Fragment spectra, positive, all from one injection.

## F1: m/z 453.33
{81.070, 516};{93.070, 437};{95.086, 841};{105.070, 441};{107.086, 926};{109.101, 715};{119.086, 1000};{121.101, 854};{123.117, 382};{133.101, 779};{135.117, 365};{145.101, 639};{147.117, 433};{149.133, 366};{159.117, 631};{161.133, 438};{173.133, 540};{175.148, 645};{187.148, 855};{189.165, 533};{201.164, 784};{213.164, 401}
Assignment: Fragments with one fitting formula: 173.133 C13H17+, 149.133 C11H17+, 119.086 C9H11+, 109.101 C8H13+, 107.086 C8H11+, 105.070 C8H9+, 95.086 C7H11+, 93.070 C7H9+, 81.070 C6H9+. No formula scored well. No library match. Observed at 4.3 min.

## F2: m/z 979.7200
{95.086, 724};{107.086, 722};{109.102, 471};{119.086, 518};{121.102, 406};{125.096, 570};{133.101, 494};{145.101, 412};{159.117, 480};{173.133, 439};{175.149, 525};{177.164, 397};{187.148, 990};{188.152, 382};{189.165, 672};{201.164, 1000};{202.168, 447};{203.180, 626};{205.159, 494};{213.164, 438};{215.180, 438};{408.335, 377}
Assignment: Ion formula probably C60H97O10+. What was isolated is the M+2 isotope of that ion. Confidence 0.61. Observed at 4.6 min.

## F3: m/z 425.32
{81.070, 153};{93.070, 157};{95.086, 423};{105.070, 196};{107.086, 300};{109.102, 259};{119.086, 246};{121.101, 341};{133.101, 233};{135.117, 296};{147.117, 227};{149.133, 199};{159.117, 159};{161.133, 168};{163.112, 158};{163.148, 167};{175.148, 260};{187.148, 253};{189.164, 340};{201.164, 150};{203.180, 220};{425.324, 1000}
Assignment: Fragments with one fitting formula: 163.148 C12H19+, 149.133 C11H17+, 119.086 C9H11+, 109.102 C8H13+, 107.086 C8H11+, 105.070 C8H9+, 95.086 C7H11+, 93.070 C7H9+, 81.070 C6H9+. No formula scored well. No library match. Observed at 4.7 min.

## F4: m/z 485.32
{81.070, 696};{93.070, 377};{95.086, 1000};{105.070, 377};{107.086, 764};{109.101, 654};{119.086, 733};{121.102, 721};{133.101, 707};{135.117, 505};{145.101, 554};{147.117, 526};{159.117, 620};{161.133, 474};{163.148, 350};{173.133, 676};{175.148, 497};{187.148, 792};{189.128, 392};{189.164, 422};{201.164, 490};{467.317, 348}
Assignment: Fragments with one fitting formula: 173.133 C13H17+, 163.148 C12H19+, 119.086 C9H11+, 109.101 C8H13+, 107.086 C8H11+, 105.070 C8H9+, 95.086 C7H11+, 93.070 C7H9+, 81.070 C6H9+. No formula scored well. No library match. Observed at 4.5 min.

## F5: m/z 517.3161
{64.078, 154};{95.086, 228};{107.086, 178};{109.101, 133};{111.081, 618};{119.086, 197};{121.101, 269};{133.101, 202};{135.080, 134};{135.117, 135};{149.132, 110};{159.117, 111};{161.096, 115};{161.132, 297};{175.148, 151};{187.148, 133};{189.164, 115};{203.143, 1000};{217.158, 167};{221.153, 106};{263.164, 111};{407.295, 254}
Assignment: Fragments with one fitting formula: 119.086 C9H11+, 109.101 C8H13+, 107.086 C8H11+, 95.086 C7H11+. No formula scored well. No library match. Observed at 4.3 min.

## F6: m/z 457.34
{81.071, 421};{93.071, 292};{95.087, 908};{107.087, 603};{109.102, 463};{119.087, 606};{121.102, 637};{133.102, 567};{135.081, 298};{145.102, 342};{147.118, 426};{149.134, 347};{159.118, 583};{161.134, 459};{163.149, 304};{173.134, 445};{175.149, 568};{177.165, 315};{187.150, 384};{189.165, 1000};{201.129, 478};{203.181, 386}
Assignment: Fragments with one fitting formula: 173.134 C13H17+, 163.149 C12H19+, 149.134 C11H17+, 135.081 C9H11O+, 119.087 C9H11+, 109.102 C8H13+, 107.087 C8H11+. No formula scored well. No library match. Observed at 4.5 min.

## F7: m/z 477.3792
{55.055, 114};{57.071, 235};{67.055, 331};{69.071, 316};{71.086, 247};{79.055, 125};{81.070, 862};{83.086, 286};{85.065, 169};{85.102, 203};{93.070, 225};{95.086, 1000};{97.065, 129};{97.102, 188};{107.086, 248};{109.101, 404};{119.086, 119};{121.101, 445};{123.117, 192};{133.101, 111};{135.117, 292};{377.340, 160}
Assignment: Fragments with one fitting formula: 119.086 C9H11+, 109.101 C8H13+, 107.086 C8H11+, 97.102 C7H13+, 97.065 C6H9O+, 95.086 C7H11+, 93.070 C7H9+, 85.102 C6H13+, 85.065 C5H9O+, 83.086 C6H11+, 81.070 C6H9+, 79.055 C6H7+, 71.086 C5H11+, 69.071 C5H9+, 67.055 C5H7+, 57.071 C4H9+, 55.055 C4H7+. No formula scored well. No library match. Observed at 4.9 min.

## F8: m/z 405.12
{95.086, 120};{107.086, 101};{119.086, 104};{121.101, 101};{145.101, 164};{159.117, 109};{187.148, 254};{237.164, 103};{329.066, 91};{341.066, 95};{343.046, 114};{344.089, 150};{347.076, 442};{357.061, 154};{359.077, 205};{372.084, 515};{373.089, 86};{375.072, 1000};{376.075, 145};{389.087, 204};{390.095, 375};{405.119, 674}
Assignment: Fragments with one fitting formula: 119.086 C9H11+, 107.086 C8H11+, 95.086 C7H11+. No formula scored well. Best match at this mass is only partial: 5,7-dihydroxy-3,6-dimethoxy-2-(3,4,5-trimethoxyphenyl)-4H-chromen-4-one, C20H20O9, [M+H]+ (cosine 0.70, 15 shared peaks). Observed at 4.3 min.

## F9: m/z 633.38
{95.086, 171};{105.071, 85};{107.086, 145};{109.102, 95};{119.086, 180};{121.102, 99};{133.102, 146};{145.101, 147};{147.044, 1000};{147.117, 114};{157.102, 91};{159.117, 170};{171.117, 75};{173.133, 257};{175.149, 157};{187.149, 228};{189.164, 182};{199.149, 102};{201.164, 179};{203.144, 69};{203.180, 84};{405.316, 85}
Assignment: Fragments with one fitting formula: 173.133 C13H17+, 171.117 C13H15+, 157.102 C12H13+, 119.086 C9H11+, 109.102 C8H13+, 107.086 C8H11+, 105.071 C8H9+, 95.086 C7H11+. No formula scored well. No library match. Observed at 4.6 min.

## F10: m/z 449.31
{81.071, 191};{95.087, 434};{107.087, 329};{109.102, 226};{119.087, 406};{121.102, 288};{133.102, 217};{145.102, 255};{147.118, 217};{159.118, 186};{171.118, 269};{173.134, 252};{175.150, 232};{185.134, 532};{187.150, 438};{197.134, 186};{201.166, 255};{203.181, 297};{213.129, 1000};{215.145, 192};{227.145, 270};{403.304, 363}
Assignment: No formula scored well. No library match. Observed at 4.5 min.

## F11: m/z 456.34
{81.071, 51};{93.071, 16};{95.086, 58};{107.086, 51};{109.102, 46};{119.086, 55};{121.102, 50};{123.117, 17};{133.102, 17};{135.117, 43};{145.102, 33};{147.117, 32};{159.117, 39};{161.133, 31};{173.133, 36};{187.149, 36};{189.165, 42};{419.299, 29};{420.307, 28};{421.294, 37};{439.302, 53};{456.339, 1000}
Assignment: Fragments with one fitting formula: 173.133 C13H17+, 119.086 C9H11+, 109.102 C8H13+, 107.086 C8H11+, 95.086 C7H11+, 93.071 C7H9+, 81.071 C6H9+. No formula scored well. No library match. Observed at 4.7 min.

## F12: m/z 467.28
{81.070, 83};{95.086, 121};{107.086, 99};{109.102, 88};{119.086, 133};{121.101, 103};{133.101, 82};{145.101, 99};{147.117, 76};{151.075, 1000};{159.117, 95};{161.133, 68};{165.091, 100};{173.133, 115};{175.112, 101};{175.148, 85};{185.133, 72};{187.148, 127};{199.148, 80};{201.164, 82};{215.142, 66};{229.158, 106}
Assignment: Fragments with one fitting formula: 173.133 C13H17+, 119.086 C9H11+, 109.102 C8H13+, 107.086 C8H11+, 95.086 C7H11+, 81.070 C6H9+. No formula scored well. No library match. Observed at 4.9 min.

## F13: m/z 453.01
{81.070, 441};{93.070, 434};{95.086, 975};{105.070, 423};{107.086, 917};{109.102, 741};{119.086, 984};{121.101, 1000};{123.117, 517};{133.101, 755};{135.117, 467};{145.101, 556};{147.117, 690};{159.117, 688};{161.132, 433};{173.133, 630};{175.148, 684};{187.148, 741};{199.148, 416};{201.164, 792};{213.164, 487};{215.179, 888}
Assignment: Fragments with one fitting formula: 173.133 C13H17+, 119.086 C9H11+, 109.102 C8H13+, 107.086 C8H11+, 105.070 C8H9+, 95.086 C7H11+, 93.070 C7H9+, 81.070 C6H9+. No formula scored well. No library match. Observed at 4.5 min.

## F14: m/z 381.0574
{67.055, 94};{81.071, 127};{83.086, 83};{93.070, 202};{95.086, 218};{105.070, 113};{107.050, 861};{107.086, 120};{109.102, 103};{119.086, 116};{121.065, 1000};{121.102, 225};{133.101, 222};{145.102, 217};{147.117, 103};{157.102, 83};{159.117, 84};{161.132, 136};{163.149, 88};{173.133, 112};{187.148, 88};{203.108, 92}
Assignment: Fragments with one fitting formula: 173.133 C13H17+, 163.149 C12H19+, 157.102 C12H13+, 119.086 C9H11+, 109.102 C8H13+, 107.086 C8H11+, 107.050 C7H7O+, 105.070 C8H9+, 95.086 C7H11+, 93.070 C7H9+, 83.086 C6H11+, 81.071 C6H9+, 67.055 C5H7+. No formula scored well. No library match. Observed at 4.3 min.

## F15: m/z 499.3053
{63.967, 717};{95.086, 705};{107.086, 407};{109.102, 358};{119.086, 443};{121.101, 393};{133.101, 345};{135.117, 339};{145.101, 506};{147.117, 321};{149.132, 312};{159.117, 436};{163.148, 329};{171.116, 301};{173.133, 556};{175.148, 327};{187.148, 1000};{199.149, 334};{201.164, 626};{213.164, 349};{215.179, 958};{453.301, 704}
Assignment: Fragments with one fitting formula: 173.133 C13H17+, 163.148 C12H19+, 149.132 C11H17+, 119.086 C9H11+, 109.102 C8H13+, 107.086 C8H11+, 95.086 C7H11+. No formula scored well. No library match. Observed at 4.9 min.

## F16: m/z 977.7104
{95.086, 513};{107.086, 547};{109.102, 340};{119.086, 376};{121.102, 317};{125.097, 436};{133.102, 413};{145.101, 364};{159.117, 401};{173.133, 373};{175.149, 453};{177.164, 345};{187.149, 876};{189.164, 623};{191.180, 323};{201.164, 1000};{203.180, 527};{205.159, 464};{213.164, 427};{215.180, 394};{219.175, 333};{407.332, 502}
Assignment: Fragments with one fitting formula: 173.133 C13H17+, 125.097 C8H13O+, 119.086 C9H11+, 109.102 C8H13+, 107.086 C8H11+, 95.086 C7H11+. No formula scored well. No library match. Observed at 4.6 min.

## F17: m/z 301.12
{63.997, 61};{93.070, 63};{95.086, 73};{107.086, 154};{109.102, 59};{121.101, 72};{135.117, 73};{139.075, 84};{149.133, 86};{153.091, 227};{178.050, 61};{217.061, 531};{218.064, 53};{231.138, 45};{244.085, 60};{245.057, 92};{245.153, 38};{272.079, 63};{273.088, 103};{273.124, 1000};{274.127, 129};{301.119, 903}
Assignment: Fragments with one fitting formula: 149.133 C11H17+, 109.102 C8H13+, 107.086 C8H11+, 95.086 C7H11+, 93.070 C7H9+. No formula scored well. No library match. Observed at 4.9 min.

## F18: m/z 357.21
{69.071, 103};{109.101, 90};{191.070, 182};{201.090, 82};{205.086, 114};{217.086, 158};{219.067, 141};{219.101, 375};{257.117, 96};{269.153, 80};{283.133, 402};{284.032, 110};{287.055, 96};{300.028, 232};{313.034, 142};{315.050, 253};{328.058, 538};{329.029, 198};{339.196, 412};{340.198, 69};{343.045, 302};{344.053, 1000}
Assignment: Fragments with one fitting formula: 109.101 C8H13+, 69.071 C5H9+. No formula scored well. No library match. Observed at 4.3 min.

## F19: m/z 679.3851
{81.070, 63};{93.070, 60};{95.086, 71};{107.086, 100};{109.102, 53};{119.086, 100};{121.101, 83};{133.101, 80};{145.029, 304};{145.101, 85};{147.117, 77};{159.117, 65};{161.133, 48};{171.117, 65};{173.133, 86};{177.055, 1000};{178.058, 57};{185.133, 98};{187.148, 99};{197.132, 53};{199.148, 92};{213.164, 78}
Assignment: Fragments with one fitting formula: 173.133 C13H17+, 171.117 C13H15+, 119.086 C9H11+, 109.102 C8H13+, 107.086 C8H11+, 95.086 C7H11+, 93.070 C7H9+, 81.070 C6H9+. No formula scored well. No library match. Observed at 4.9 min.

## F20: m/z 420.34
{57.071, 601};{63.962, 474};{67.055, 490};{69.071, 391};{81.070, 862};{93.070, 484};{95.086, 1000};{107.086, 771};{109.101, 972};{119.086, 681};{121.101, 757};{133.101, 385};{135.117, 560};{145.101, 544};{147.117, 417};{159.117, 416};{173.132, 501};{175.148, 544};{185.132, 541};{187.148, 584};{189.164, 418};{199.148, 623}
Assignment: Ion formula probably C23H47O6+. What was isolated is the M+1 isotope of that ion. Confidence 0.66. Observed at 4.5 min.

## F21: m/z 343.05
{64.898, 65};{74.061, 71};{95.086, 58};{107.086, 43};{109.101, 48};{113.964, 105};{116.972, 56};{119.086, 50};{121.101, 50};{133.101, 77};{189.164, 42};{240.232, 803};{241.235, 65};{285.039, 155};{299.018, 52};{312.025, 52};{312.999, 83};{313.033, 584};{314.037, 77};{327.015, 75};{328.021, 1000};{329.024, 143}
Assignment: Fragments with one fitting formula: 95.086 C7H11+, 74.061 C3H8NO+. No formula scored well. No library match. Observed at 4.4 min.

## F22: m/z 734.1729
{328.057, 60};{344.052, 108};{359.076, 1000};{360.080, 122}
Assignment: No formula scored well. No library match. Observed at 4.3 min.

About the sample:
Sample origin: Euphorbiaceae
Instrument: Q-Exactive Plus
Preparation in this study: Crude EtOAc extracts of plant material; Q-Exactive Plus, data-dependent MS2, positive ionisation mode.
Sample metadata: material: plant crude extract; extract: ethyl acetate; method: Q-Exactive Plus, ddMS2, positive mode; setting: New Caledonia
Study: New Caledonian Euphorbiaceae part1
